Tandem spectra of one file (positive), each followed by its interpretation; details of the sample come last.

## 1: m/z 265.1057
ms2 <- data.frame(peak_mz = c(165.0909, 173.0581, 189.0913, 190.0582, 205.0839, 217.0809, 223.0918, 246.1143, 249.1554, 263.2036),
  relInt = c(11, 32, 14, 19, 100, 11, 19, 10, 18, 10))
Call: Tentative composition C14H17O5+. Possibly formed in the source. Retention time: 218 s.
Peaks:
  165.0909 C10H13O2+
  173.0581 C11H9O2+
  189.0913 C12H13O2+
  205.0839 C12H13O3+

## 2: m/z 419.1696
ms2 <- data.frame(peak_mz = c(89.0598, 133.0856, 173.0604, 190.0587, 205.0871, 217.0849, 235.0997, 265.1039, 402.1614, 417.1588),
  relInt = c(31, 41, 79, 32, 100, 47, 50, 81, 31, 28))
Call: [M+H]+ of C22H26O8; best candidate, uncertain: syringaresinol, COc1cc(C2OCC3C(c4cc(OC)c(O)c(OC)c4)OCC23)cc(OC)c1O. Much of the strong signal is not assigned to this ion. Retention time: 218 s.

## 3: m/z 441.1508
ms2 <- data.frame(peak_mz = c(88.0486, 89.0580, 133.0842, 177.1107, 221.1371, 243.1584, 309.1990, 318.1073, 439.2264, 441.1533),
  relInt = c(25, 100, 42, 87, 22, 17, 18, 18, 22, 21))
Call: Tentative composition C22H26NaO8+. A better scan would help confirm this. Retention time: 219 s.

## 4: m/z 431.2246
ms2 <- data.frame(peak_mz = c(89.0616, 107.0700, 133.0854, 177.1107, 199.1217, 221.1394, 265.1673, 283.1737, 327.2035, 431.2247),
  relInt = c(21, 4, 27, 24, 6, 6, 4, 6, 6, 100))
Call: Likely formula C19H36O9 ([M+Na]+, ion C19H36NaO9+). Another ion of the same compound would help confirm this. Retention time: 220 s.
Peaks:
  107.0700 C4H11O3+
  133.0854 C6H13O3+
  177.1107 C8H17O4+
  221.1394 C10H21O5+
  283.1737 C12H27O7+
  327.2035 C14H31O8+
  431.2247 precursor

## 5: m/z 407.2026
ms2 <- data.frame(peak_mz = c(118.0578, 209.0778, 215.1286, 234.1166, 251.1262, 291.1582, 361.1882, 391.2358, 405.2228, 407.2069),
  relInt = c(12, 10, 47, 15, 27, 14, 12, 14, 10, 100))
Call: Tentative composition C22H31O7+. A better scan would help confirm this. Retention time: 220 s.

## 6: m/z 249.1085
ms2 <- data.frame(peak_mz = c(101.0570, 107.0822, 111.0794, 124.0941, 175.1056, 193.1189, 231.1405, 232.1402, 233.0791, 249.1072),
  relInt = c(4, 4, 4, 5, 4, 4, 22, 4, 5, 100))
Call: Tentative composition C12H18NaO4+. A better scan would help confirm this. Retention time: 221 s.

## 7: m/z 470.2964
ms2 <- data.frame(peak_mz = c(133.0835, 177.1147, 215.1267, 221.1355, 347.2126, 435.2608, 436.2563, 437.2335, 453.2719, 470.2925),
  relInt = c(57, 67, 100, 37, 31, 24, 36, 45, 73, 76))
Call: Mass differences fit NH3 to 453.2719, H2O + NH3 to 435.2608. Formula: undetermined. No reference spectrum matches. Retention time: 223 s.

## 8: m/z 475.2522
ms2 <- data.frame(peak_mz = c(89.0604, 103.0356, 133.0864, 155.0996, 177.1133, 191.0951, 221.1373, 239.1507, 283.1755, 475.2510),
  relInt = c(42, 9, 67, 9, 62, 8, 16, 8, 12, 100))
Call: Tentative composition C23H39O10+. Retention time: 224 s.
Peaks:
  89.0604 C4H9O2+
  133.0864 C6H13O3+
  177.1133 C8H17O4+
  221.1373 C10H21O5+
  283.1755 C12H27O7+
  475.2510 precursor
Ranked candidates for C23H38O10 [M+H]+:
  O=Cc1ccc(OCCOCCOCCOCCOCCOCCOCCOCCO)cc1, p=14%
  other, p=86%

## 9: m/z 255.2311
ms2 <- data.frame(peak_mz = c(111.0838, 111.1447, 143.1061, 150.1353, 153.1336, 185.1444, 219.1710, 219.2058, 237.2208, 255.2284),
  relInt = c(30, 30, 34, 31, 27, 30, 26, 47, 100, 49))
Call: Tentatively the lipid FA 16:1 (C16H30O2, [M+H]+). Much of the strong signal is not assigned to this ion. Retention time: 224 s.

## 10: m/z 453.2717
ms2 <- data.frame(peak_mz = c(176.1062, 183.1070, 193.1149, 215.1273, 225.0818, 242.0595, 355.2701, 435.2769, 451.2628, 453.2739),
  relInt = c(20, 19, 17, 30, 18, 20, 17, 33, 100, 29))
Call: Tentative composition C21H41O10+. A better scan would help confirm this. Much of the strong signal is not assigned to this ion. Retention time: 224 s.

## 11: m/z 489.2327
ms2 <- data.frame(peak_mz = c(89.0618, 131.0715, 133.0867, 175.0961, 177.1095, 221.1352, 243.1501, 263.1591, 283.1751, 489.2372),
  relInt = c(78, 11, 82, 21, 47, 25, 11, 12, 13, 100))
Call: Formula: undetermined. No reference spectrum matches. Retention time: 226 s.

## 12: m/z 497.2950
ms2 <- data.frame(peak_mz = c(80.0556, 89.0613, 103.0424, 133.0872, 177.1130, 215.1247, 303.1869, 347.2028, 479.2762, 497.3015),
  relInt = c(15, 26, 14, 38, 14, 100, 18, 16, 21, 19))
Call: Tentative composition C23H45O11+. A better scan would help confirm this. Much of the strong signal is not assigned to this ion. Retention time: 227 s.

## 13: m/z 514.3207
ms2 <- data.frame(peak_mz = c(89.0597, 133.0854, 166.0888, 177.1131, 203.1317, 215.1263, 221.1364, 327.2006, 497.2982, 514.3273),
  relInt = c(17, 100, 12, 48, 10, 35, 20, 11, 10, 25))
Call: Tentative composition C23H48NO11+. Retention time: 227 s.
Peaks:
  89.0597 C4H9O2+
  133.0854 C6H13O3+
  177.1131 C8H17O4+
  215.1263 C11H19O4+
  221.1364 C10H21O5+
  327.2006 C14H31O8+
  497.2982 C23H45O11+
  514.3273 precursor
Ranked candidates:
  C#CCOCCOCCOCCOCCOCCOCCOCCOCCOCCOCCO as [M+NH4]+, p=20%
  CC(C)(C)OC(=O)NCCOCCOCCOCCOCCOCCOCCOCCOCCO as [M+H]+, p=10%
  other, p=70%

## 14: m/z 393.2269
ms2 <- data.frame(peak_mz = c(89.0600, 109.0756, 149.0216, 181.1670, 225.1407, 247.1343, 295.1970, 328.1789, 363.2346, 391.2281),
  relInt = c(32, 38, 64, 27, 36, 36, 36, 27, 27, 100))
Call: By mass alone: 109.0756 C6H9N2+, 89.0600 C4H9O2+. Commonly read as 89.0600 (polyethylene glycol unit), though other structures fit. Formula: undetermined. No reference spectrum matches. Retention time: 228 s.

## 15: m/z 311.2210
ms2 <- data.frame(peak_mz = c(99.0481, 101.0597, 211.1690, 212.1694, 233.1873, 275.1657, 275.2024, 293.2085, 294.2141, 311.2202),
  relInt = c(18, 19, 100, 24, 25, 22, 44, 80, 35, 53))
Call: Likely formula C18H30O4 ([M+H]+, ion C18H31O4+). Retention time: 228 s.
Peaks:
  101.0597 C5H9O2+
  211.1690 C13H23O2+
  275.2024 C18H27O2+
  293.2085 C18H29O3+
  311.2202 precursor

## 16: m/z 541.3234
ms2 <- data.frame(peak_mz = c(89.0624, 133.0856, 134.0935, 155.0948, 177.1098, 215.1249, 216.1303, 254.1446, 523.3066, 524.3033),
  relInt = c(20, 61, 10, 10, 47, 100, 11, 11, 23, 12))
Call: Tentative composition C25H49O12+. A better scan would help confirm this. Much of the strong signal is not assigned to this ion. Retention time: 230 s.

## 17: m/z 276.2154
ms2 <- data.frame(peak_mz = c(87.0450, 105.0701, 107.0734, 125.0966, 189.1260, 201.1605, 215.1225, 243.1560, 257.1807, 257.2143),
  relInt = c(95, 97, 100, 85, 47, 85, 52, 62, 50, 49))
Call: Tentative formulas, best first: C14H30NO4+ (score 0.26, explains 39%). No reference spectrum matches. Retention time: 231 s.

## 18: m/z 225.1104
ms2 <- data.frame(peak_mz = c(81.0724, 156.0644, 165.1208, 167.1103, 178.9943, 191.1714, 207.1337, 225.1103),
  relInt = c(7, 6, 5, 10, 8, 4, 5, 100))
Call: Tentative composition C10H18NaO4+. A better scan would help confirm this. Retention time: 232 s.

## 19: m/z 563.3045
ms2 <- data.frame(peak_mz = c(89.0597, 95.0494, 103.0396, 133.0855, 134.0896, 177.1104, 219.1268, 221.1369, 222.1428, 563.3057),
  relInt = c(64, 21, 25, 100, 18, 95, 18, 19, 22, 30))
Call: Tentative composition C27H47O12+. A better scan would help confirm this. Retention time: 232 s.
Peaks:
  89.0597 C4H9O2+
  95.0494 C6H7O+
  103.0396 C4H7O3+
  133.0855 C6H13O3+
  177.1104 C8H17O4+
  221.1369 C10H21O5+
  563.3057 precursor

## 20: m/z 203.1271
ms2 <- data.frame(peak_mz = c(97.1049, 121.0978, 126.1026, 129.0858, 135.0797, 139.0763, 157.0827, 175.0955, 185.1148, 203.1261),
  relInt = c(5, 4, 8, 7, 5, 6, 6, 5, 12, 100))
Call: Likely formula C10H18O4 ([M+H]+, ion C10H19O4+). Retention time: 232 s.

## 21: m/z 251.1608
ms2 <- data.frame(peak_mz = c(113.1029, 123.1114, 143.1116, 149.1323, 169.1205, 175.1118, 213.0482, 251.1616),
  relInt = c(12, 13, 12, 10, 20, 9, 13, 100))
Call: Tentative composition C13H24NaO3+. A better scan would help confirm this. Retention time: 236 s.

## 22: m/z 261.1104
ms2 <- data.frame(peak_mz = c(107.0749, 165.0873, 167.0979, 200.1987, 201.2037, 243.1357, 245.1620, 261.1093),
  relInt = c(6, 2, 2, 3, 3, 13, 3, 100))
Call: Tentative composition C15H17O4+. A better scan would help confirm this. Retention time: 237 s.

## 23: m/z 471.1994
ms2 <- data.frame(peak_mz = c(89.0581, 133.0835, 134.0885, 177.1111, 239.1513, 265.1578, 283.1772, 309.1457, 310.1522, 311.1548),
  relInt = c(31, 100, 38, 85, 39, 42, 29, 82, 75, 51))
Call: Tentative composition C26H31O8+. A better scan would help confirm this. Much of the strong signal is not assigned to this ion. Retention time: 237 s.

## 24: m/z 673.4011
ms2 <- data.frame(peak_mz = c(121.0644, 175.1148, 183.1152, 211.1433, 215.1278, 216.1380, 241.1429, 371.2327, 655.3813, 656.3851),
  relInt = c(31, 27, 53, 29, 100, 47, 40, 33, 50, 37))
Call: Formula: undetermined. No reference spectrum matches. Retention time: 237 s.

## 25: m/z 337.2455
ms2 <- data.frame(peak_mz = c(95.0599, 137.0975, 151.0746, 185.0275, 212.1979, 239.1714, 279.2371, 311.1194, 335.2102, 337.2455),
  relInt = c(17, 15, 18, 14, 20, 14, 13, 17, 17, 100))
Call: Tentative composition C17H34N2NaO3+. A better scan would help confirm this. Retention time: 240 s.

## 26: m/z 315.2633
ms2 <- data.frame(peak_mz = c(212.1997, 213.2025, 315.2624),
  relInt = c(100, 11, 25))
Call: [M+H]+ of C17H34N2O3; best candidate, uncertain: 2-[3-(decanoylamino)propyl-dimethylazaniumyl]acetate, CCCCCCCCCC(=O)NCCC[N+](C)(C)CC(=O)[O-]. Retention time: 241 s.
Peaks:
  212.1997 C13H26NO+
  315.2624 precursor
Ranked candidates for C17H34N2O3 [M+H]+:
  2-[3-(decanoylamino)propyl-dimethylazaniumyl]acetate, CCCCCCCCCC(=O)NCCC[N+](C)(C)CC(=O)[O-], p=54%
  other, p=46%

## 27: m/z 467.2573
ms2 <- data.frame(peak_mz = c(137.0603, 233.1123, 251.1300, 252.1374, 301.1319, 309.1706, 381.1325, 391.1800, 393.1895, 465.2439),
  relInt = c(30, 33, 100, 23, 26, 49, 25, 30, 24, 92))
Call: Tentative formulas, best first: C24H39N2O5S+ (score 0.13, explains 78%). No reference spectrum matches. Retention time: 242 s.

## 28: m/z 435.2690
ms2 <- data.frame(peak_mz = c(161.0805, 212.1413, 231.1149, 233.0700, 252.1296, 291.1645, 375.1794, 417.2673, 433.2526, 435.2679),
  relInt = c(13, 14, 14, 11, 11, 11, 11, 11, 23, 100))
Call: Formula: undetermined. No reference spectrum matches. Retention time: 242 s.

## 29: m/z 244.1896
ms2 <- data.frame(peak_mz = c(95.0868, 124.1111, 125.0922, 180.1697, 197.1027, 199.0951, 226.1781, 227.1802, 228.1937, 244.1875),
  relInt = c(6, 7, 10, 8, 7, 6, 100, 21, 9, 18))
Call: Tentatively N-Undecanoylglycine, CCCCCCCCCCC(=O)NCC(=O)O or a related isomer (C13H25NO3, [M+H]+). A better scan would help confirm this. Retention time: 243 s.
Peaks:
  124.1111 C8H14N+
  226.1781 C13H24NO2+
  244.1875 precursor
Ranked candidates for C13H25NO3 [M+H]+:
  N-Undecanoylglycine, CCCCCCCCCCC(=O)NCC(=O)O, p=52%
  other, p=48%

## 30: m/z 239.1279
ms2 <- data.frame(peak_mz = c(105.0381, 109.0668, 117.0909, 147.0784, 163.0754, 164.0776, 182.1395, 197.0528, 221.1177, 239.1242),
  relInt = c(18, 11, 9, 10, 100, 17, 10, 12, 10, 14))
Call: Likely formula C13H18O4 ([M+H]+, ion C13H19O4+). Likely class: Benzene and substituted derivatives. A better scan would help confirm this. Retention time: 244 s.
Peaks:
  117.0909 C6H13O2+
  163.0754 C10H11O2+
  221.1177 C13H17O3+
Ranked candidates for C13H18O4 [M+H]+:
  1-(2-hydroxypropoxy)propan-2-yl benzoate, CC(O)COCC(C)OC(=O)c1ccccc1, p=17%
  1-(1-hydroxypropan-2-yloxy)propan-2-yl benzoate, CC(CO)OCC(C)OC(=O)c1ccccc1, p=8%
  2-(2-hydroxypropoxy)propyl benzoate, CC(O)COC(C)COC(=O)c1ccccc1, p=8%
  3-(3-hydroxypropoxy)propyl benzoate, O=C(OCCCOCCCO)c1ccccc1, p=5%
  2-(1-hydroxypropan-2-yloxy)propyl benzoate, CC(CO)OC(C)COC(=O)c1ccccc1, p=4%
  other, p=58%

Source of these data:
Sample origin: Homo sapiens
Mass spectrometer: maXis
Study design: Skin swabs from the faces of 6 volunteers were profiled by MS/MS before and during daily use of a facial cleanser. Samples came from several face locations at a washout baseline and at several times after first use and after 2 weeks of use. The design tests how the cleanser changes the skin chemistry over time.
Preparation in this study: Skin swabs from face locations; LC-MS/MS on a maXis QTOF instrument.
Treatment: Colgate facial cleanser
Time: day 14, 4 hours after use
Material: facial skin swab
Data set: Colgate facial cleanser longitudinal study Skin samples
